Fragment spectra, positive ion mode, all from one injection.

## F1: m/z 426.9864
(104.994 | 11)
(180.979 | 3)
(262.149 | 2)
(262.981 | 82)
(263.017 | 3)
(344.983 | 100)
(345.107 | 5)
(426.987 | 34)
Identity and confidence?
Reads as inorganic or metal-containing ion. Confidence 0.80. RT 24 s.

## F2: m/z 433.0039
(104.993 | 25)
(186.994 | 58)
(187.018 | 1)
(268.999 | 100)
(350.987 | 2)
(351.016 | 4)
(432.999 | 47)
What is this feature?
Probably not a sample metabolite as such: salt cluster ion, C10H15O10Na6+. Confidence 0.83. RT 24 s.

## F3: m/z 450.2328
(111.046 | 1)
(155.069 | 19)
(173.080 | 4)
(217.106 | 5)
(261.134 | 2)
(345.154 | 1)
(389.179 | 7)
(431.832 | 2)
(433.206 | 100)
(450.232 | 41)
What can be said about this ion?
Likely 1,4,7,14,17,20-hexaoxacyclohexacosane-8,13,21,26-tetrone, O=C1CCCCC(=O)OCCOCCOC(=O)CCCCC(=O)OCCOCCO1 (C20H32O10, [M+NH4]+). Class: Carboxylic acids and derivatives. Confidence 0.74. RT 24 s.
Structure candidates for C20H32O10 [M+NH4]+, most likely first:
  1,4,7,14,17,20-hexaoxacyclohexacosane-8,13,21,26-tetrone, O=C1CCCCC(=O)OCCOCCOC(=O)CCCCC(=O)OCCOCCO1: 74%
  not listed: 26%
Peaks:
  450.232 C20H36NO10+ (precursor)
  433.206 C20H33O10+ (NH3 lost)
  389.179 C18H29O9+ (C2H7NO lost)
  217.106 C10H17O5+
  155.069 C8H11O3+

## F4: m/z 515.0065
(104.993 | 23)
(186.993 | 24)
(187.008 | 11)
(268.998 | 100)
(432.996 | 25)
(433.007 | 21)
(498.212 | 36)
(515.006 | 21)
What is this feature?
Probably not a sample metabolite as such: salt cluster ion, C12H18O12Na7+. A better scan would help confirm this. Confidence 0.90. RT 25 s.

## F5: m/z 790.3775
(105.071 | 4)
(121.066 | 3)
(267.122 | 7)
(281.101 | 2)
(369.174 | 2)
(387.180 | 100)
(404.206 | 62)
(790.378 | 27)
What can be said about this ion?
C44H56NO12+; most likely C22H26O6 as [2M+NH4]+. No structure assigned. Another ion of the same compound would help confirm this. Confidence 0.85. RT 30 s.
Peaks:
  790.378 C44H56NO12+ (precursor)
  404.206 C22H30NO6+
  387.180 C22H27O6+
  267.122 C14H19O5+

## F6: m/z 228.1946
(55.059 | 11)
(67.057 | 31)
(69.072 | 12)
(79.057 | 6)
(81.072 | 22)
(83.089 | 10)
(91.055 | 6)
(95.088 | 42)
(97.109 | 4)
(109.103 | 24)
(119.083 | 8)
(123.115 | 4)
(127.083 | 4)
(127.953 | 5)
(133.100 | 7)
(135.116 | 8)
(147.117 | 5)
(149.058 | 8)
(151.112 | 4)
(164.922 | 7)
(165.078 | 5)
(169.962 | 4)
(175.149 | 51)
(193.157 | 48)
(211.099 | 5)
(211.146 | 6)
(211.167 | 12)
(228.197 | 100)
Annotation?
The ion is C13H26NO2+. A better scan would help confirm this. RT 31 s.

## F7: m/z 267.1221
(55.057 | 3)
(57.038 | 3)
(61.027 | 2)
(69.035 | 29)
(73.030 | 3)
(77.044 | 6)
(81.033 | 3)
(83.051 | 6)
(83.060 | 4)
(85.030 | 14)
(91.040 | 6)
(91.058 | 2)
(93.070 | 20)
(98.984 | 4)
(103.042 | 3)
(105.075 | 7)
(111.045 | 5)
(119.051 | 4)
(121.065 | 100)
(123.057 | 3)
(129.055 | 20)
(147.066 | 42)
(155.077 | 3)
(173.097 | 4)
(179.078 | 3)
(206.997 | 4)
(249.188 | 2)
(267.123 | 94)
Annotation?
C14H19O5+; most likely C14H18O5 as [M+H]+. No structure assigned. A better scan would help confirm this. Confidence 0.70. RT 31 s.
Peaks:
  267.123 C14H19O5+ (precursor)
  147.066 C6H11O4+
  129.055 C6H9O3+
  121.065 C8H9O+
  93.070 C7H9+
  91.040 C3H7O3+

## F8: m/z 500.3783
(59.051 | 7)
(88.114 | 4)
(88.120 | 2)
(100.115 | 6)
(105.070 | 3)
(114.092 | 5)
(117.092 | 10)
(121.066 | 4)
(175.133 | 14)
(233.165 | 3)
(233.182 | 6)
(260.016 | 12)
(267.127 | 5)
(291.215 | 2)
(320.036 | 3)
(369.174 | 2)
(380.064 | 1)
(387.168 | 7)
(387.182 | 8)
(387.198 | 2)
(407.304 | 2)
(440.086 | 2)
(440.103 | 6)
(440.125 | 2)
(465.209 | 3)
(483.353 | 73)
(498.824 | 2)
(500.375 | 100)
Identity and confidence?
Precursor loses NH3 to 483.353. Low-mass fragments fit 117.092 C6H13O2+, 114.092 C6H12NO+. RT 32 s.

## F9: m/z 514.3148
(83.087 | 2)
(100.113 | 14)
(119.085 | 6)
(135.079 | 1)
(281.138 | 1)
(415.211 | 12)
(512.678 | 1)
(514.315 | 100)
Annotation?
Tentative formulas, best first: C30H44NO6+, score 0.63. Assuming C30H44NO6+: assigned ions: 415.211 C24H31O6+, 281.138 C15H21O5+, 119.085 C9H11+, 100.113 C6H14N+. RT 35 s.

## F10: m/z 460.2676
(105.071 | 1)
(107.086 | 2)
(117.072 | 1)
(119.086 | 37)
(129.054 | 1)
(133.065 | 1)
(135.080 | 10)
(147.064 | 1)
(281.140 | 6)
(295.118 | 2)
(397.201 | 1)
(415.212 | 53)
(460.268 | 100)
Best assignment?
Best ion formula, uncertain: C26H38NO6+. Confidence 0.59. RT 40 s.
Peaks:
  460.268 C26H38NO6+ (precursor)
  415.212 C24H31O6+ (C2H7N lost)
  281.140 C18H19NO2+•
  135.080 C9H11O+
  119.086 C9H11+

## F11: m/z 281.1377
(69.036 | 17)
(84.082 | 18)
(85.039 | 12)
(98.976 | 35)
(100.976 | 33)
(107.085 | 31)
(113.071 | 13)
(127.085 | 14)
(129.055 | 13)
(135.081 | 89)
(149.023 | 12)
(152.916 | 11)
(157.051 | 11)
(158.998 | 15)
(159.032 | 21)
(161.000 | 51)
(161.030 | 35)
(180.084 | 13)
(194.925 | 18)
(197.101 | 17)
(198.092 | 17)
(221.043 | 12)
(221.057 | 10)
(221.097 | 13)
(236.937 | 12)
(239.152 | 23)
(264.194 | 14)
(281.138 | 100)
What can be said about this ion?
Precursor loses C6H10O4 to 135.081. Low-mass fragments fit 135.081 C9H11O+, 129.055 C6H9O3+, 113.071 C5H9N2O+, 107.085 C8H11+, 85.039 C3H5N2O+. RT 42 s.

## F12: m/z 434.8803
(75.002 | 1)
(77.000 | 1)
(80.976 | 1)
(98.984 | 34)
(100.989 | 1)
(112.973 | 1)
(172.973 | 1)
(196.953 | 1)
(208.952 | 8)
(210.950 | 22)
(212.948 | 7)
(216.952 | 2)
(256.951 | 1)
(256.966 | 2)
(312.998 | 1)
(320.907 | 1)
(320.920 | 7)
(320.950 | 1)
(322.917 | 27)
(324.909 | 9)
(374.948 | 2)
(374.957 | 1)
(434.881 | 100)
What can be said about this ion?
Reads as inorganic or metal-containing ion. Confidence 0.80. RT 48 s.

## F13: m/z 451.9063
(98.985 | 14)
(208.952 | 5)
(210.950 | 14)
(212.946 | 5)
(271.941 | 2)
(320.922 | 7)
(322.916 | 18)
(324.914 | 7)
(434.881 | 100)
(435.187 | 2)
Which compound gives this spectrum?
Reads as inorganic or metal-containing ion. Confidence 0.80. RT 51 s.

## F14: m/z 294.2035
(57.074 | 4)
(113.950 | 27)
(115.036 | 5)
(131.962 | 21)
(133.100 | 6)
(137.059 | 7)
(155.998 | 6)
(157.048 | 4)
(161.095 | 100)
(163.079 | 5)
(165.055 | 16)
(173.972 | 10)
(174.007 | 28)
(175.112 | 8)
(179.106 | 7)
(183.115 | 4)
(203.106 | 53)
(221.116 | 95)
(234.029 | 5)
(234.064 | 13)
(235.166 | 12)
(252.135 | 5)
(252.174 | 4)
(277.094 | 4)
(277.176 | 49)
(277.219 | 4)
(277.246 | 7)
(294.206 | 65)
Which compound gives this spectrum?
Precursor loses NH3 to 277.176. RT 56 s.

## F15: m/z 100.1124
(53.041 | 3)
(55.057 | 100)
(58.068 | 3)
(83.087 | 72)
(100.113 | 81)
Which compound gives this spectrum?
The ion is C6H14N+. RT 57 s.

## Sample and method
Organism listed for the study: Homo sapiens
Study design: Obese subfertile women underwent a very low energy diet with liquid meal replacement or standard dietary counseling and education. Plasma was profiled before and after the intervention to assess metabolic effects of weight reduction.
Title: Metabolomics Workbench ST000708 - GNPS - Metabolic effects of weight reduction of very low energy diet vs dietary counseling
Tags: Metabolomics Workbench, ST000708, MS analysis
MassIVE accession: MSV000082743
